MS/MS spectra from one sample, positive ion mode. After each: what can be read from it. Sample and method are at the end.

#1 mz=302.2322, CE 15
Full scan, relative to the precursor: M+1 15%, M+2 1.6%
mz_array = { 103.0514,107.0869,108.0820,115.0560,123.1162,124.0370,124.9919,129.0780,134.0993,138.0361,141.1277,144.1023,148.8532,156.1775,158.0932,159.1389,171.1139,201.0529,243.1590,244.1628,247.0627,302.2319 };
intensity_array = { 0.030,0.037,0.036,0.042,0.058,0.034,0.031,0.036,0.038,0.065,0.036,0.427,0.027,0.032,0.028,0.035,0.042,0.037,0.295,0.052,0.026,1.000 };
ion = ["","C8H11+ (loss of C8H21NO4)","C7H10N+ (loss of C9H22O4)","","C9H15+ (loss of C7H17NO4)","","","","","","C9H17O+ (loss of C7H15NO3)","C7H14NO2+ (loss of C9H18O2)","","","","C9H19O2+ (loss of C7H13NO2)","","","C13H23O4+ (loss of C3H9N)","","","precursor"]
Probably CAR 9:0, C16H31NO4, as [M+H]+. Eluted at 6.5 min.

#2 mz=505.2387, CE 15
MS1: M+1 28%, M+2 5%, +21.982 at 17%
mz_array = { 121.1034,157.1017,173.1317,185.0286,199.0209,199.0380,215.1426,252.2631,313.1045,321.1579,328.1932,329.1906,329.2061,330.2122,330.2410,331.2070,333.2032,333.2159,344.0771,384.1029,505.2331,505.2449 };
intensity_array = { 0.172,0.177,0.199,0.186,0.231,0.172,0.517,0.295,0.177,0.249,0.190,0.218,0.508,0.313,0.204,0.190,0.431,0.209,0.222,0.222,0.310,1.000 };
Ion formula C25H38NaO9+; adduct and structure open. This scan alone may not settle the call. Eluted at 6.4 min.

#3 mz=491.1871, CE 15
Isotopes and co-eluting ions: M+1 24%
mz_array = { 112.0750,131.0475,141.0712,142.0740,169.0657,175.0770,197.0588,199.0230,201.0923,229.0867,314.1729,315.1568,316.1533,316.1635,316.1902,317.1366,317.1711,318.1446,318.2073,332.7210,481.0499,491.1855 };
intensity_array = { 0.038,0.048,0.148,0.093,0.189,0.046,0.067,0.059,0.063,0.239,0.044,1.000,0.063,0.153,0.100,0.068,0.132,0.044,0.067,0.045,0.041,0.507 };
ion = ["","C7H8NaO+","C11H9+","","C12H9O+","C11H11O2+","","","C13H13O2+","C14H13O3+","","C17H24NaO4+ (loss of C6H8O6)","","","","","C17H26NaO4+ (loss of C6H6O6)","","","","","precursor"]
Best ion formula, uncertain: C23H32NaO10+. This scan alone may not settle the call. Eluted at 6.5 min.

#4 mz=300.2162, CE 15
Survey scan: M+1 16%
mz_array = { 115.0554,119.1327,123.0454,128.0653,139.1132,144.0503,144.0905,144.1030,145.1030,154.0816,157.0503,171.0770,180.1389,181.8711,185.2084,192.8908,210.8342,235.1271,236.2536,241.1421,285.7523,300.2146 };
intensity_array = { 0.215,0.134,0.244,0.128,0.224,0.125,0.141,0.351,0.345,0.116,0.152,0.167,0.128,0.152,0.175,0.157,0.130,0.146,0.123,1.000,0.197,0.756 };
Best ion formula, uncertain: C16H30NO4+. Eluted at 6.3 min.

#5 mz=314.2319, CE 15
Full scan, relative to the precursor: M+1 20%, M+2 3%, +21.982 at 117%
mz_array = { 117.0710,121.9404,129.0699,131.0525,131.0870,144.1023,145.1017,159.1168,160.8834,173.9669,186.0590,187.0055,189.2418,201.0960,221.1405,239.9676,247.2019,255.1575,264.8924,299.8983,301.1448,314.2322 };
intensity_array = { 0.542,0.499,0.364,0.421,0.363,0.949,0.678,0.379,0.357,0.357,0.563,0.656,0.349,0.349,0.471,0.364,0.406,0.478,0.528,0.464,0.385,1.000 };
Ion formula C17H32NO4+; adduct and structure open. This scan alone may not settle the call. Some main peaks are unassigned, so the spectrum may be mixed. Eluted at 6.4 min.

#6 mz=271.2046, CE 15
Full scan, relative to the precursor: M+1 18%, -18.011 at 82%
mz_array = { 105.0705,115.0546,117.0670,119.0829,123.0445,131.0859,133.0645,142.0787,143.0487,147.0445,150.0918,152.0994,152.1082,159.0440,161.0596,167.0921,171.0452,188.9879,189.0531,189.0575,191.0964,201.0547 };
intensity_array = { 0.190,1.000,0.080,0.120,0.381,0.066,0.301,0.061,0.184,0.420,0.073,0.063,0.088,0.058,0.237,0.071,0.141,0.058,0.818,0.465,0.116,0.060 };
Ion formula C19H27O+; adduct and structure open. This scan alone may not settle the call. Some main peaks are unassigned, so the spectrum may be mixed. Eluted at 6.4 min.

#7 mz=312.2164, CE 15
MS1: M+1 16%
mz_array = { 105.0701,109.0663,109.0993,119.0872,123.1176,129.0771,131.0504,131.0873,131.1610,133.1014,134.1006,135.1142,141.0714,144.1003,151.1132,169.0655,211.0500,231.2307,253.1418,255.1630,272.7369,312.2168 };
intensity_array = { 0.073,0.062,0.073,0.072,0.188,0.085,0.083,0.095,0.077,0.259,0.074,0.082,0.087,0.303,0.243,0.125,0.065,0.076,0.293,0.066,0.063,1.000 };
Best ion formula, uncertain: C17H30NO4+. Eluted at 6.5 min.

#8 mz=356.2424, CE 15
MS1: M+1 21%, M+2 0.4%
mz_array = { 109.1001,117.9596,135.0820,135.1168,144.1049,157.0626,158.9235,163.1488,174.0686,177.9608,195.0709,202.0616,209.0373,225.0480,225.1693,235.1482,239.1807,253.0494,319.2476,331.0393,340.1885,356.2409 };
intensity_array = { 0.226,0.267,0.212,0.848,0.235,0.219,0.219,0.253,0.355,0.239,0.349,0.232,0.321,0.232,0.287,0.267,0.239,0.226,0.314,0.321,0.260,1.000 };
Best ion formula, uncertain: C19H34NO5+. This scan alone may not settle the call. Some main peaks are unassigned, so the spectrum may be mixed. Eluted at 6.5 min.

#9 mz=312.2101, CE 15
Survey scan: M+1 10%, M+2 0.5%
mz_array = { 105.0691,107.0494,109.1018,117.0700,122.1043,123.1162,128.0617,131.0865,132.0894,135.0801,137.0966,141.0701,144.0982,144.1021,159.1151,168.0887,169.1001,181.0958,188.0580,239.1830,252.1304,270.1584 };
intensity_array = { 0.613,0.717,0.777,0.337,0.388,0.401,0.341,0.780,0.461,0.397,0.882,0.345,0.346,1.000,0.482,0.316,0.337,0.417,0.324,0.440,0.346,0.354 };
Fragments with one fitting formula: 131.0865 C10H11+, 109.1018 C8H13+. Eluted at 6.3 min.

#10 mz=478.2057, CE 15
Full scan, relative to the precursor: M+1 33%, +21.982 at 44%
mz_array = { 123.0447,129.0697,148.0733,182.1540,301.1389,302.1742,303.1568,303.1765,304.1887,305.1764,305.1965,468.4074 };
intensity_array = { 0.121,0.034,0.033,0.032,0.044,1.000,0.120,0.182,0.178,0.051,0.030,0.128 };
ion = ["C7H7O2+","","","","","C18H24NO3+ (loss of C6H8O6)","C18H23O4+ (loss of C6H9NO5)","","","C18H25O4+ (loss of C6H7NO5)","",""]
Best ion formula, uncertain: C24H32NO9+. This scan alone may not settle the call. Eluted at 6.6 min.

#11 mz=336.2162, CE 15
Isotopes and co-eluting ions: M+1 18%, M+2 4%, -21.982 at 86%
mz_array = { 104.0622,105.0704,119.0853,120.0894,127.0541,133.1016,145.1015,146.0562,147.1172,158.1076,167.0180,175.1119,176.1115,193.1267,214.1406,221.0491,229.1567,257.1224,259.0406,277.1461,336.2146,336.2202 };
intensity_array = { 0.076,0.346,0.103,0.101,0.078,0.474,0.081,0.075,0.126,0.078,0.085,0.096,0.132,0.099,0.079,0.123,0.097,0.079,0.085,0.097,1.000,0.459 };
Ion formula C19H30NO4+; adduct and structure open. This scan alone may not settle the call. Eluted at 6.4 min.

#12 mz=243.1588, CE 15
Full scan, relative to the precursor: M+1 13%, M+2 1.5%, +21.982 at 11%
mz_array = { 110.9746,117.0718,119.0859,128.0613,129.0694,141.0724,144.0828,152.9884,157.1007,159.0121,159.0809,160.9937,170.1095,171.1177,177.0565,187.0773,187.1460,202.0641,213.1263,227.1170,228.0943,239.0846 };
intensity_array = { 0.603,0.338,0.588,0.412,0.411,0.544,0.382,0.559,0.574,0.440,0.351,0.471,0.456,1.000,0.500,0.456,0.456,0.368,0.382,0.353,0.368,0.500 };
Unknown. Eluted at 6.5 min.

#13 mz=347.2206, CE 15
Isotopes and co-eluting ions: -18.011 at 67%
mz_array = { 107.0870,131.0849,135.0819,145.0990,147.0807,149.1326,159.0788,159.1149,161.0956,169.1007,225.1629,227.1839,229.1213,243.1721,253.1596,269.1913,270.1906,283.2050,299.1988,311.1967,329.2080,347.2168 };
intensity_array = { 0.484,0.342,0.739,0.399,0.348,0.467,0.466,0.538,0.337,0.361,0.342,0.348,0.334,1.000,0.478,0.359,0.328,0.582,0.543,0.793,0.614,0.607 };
ion = ["C8H11+","C10H11+","C9H11O+","","C10H11O+","C11H17+ (loss of C10H14O4)","","","C11H13O+ (loss of C10H18O3)","C13H13+ (loss of C8H18O4)","C17H21+ (loss of C4H10O4)","","C15H17O2+ (loss of C6H14O2)","","C18H21O+ (loss of C3H10O3)","C19H25O+ (loss of C2H6O3)","","C20H27O+ (loss of CH2O2 + H2O)","C20H27O2+ (loss of CH4O2)","","",""]
Ion formula C21H31O4+; adduct and structure open. Eluted at 6.3 min.
Structure candidates, most likely first: Tetrahydrocortisone, CC12CCC(O)CC1CCC1C2C(=O)CC2(C)C1CCC2(O)C(=O)CO as [M+H-H2O]+, p=0.30; 21-hydroxy-5beta-pregnane-3,11,20-trione, CC12CC(=O)C3C(CCC4CC(=O)CCC43C)C1CCC2C(=O)CO as [M+H]+, p=0.16; CC12CCCC=C1CCC1C2C(=O)CC2(C)C1CCC2(O)C(=O)CO as [M+H]+, p=0.14; CC1CCC(O)(C(=O)CO)CCC=C2C1CCC1=CC(=O)CCC12C as [M+H]+, p=0.05; other, p=0.35

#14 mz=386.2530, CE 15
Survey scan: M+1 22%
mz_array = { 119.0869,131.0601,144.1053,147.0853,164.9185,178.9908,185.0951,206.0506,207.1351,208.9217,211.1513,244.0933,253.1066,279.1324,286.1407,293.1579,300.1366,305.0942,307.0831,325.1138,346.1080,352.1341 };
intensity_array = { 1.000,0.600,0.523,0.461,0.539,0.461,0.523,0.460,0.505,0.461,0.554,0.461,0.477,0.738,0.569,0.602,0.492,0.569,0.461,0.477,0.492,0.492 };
Best ion formula, uncertain: C20H36NO6+. Some main peaks are unassigned, so the spectrum may be mixed. Eluted at 6.2 min.

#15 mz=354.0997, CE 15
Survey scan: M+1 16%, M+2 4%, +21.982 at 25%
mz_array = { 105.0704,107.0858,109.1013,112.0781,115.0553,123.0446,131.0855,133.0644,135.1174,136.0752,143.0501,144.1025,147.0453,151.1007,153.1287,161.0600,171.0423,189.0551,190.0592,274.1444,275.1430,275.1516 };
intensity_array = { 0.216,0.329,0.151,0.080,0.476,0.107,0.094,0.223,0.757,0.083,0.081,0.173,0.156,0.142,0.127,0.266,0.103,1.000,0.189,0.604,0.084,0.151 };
ion = ["C8H9+","C8H11+","C8H13+","","C9H7+","C7H7O2+","C10H11+","C9H9O+","C10H15+","C8H10NO+","C10H7O+","C7H14NO2+","C9H7O2+","","C10H17O+","C10H9O2+ (loss of C6H11NO4S)","","C11H9O3+ (loss of C5H11NO3S)","","C16H20NO3+ (loss of SO3)","",""]
C16H20NO6S+; most likely C16H19NO6S as [M+H]+. No structure assigned. This scan alone may not settle the call. Eluted at 6.4 min.

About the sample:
Acquired on: Waters SYNAPT G2-S
